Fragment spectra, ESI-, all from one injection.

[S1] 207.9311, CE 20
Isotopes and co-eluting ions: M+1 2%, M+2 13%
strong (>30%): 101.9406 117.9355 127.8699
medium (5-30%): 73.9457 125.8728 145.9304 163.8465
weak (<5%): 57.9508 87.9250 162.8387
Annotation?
Likely inorganic or metal-containing ion. Confidence 0.80. Retention time: 19.6 min.

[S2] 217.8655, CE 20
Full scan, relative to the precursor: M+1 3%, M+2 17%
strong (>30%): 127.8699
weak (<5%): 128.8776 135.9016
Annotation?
Likely inorganic or metal-containing ion. A better scan would help confirm this. Confidence 0.78. Retention time: 19.6 min.

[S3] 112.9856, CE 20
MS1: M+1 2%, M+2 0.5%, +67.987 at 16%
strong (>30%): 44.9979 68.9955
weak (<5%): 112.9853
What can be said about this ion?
Likely Trifluoroacetic acid, O=C(O)C(F)(F)F (C2HF3O2, [M-H]-). Confidence 0.81. Retention time: 19.6 min.
Ranked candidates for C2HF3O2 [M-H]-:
- 81% Trifluoroacetic acid, O=C(O)C(F)(F)F
- 19% not listed
Peaks:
- m/z 112.9853 C2F3O2- precursor
- m/z 68.9955 CF3- loss of CO2

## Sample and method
Sample origin: Homo sapiens
Mass spectrometer: Thermo Orbitrap Fusion Lumos Tribrid
Preparation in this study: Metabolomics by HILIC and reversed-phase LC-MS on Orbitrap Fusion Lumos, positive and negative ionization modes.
Sample: material: CAR-T cells; health: leukemia, short-term responder to CD19 CAR T therapy; method: reversed-phase negative mode; treatment: rapamycin (mTOR inhibitor); outcome: Short term responders
Project: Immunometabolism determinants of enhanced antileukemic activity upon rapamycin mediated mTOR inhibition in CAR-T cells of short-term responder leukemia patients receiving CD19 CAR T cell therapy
